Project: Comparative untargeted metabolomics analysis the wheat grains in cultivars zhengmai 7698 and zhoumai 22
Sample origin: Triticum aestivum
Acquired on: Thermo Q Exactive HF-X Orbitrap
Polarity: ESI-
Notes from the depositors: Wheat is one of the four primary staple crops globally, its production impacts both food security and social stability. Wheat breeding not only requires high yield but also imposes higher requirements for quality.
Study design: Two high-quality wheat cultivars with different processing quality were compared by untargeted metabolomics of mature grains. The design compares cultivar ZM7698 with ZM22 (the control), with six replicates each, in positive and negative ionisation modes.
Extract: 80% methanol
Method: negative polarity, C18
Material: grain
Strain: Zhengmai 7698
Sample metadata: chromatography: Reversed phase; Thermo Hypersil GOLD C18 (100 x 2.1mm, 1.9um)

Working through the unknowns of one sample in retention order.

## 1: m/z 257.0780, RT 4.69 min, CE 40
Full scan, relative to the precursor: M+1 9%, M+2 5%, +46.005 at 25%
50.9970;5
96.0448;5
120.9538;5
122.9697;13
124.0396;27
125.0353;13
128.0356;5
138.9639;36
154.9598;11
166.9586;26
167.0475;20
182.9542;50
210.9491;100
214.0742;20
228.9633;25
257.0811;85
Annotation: Reads as inorganic or metal-containing ion.

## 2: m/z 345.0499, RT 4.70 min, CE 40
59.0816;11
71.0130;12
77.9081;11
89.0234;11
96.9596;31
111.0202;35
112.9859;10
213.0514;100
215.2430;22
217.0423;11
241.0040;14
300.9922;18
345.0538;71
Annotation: Unassigned. The spectrum may be mixed.

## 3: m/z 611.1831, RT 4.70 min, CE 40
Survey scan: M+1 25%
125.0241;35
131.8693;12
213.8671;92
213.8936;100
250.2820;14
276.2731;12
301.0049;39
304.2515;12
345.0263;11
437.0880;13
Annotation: Ion formula probably C24H35O18-. Some main peaks are unassigned, so the spectrum may be mixed.

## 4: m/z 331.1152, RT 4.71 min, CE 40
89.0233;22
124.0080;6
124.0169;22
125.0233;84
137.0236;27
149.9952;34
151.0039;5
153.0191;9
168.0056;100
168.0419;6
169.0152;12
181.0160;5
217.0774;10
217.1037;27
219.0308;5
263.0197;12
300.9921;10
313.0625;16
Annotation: Unassigned. The spectrum may be mixed.

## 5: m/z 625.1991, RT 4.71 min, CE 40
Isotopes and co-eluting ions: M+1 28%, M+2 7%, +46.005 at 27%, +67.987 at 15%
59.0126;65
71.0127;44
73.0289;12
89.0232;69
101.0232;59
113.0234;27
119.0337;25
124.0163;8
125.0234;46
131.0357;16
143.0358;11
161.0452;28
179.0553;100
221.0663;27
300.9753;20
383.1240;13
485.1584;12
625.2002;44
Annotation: [M-H]- of C25H38O18; a weak lead is COc1ccc(OC2OC(COC3OC(COC4OC(CO)C(O)C(O)C4O)C(O)C(O)C3O)C(O)C(O)C2O)cc1O or something close to it.
Assigned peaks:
  59.0126 C2H3O2-
  71.0127 C3H3O2-
  73.0289 C3H5O2-
  89.0232 C3H5O3-
  101.0232 C4H5O3-
  113.0234 C5H5O3-
  119.0337 C4H7O4-
  125.0234 C6H5O3-
  161.0452 C6H9O5-
  179.0553 C6H11O6-
  625.2002 C25H37O18- (precursor)

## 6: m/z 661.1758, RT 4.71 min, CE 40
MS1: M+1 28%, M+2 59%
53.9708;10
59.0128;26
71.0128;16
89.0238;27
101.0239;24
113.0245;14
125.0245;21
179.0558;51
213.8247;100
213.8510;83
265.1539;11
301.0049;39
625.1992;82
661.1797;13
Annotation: The ion is C25H38ClO18-. Another ion of the same compound would help confirm this.

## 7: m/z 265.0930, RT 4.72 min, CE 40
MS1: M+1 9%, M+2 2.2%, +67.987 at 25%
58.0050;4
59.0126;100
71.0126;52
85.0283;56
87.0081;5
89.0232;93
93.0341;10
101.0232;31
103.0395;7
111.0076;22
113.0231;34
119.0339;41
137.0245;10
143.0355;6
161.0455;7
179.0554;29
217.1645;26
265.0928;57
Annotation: Losses from the precursor: C6H10O4 to 119.0339, C6H12O6 to 85.0283.

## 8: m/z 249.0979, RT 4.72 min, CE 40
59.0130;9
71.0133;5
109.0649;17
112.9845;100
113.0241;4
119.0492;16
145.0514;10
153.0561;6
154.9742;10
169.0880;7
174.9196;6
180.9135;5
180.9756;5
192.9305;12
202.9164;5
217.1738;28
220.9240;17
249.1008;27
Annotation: Reads as inorganic or metal-containing ion. The spectrum may be mixed.

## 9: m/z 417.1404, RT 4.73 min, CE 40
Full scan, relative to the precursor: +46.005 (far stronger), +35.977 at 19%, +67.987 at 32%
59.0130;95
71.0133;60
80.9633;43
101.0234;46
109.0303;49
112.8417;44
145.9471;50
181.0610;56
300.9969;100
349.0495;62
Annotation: Ion formula probably C18H25O11-. Some main peaks are unassigned, so the spectrum may be mixed.

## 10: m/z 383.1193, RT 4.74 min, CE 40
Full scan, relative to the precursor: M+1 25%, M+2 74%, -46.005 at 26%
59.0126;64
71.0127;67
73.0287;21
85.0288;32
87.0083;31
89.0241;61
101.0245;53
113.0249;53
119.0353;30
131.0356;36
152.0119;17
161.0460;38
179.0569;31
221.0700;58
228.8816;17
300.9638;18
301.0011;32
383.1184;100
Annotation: Ion formula probably C14H23O12-. This scan alone may not settle the call.

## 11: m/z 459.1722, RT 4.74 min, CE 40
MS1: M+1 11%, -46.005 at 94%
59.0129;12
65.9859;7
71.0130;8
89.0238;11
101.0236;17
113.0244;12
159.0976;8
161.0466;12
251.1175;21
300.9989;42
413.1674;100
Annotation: Ion formula probably C17H31O14-. This scan alone may not settle the call.

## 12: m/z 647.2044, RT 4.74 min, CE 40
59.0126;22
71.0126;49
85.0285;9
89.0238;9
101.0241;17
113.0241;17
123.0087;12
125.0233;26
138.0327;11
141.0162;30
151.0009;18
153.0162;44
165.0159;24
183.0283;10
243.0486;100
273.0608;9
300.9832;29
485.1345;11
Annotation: Ion formula probably C24H39O20-. The spectrum may be mixed.
Assigned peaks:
  59.0126 C2H3O2-
  71.0126 C3H3O2-
  85.0285 C4H5O2-
  89.0238 C3H5O3-
  101.0241 C4H5O3-
  113.0241 C5H5O3-
  125.0233 C6H5O3-
  183.0283 C8H7O5-
  243.0486 C10H11O7-

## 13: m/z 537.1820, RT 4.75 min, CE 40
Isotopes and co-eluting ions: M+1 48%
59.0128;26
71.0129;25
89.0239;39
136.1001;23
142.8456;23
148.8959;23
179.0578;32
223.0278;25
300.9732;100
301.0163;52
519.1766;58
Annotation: Ion formula probably C22H33O15-. Some main peaks are unassigned, so the spectrum may be mixed.

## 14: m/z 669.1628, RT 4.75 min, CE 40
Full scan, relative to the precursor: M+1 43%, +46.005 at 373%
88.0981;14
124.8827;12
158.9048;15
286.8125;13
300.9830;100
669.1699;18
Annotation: Ion formula probably C27H34NaO18-. Another ion of the same compound would help confirm this.

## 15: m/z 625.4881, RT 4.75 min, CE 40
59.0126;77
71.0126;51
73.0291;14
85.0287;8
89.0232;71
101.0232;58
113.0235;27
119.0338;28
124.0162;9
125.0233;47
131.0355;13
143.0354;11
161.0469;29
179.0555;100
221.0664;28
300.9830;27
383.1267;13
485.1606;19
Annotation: Unknown. The spectrum may be mixed.
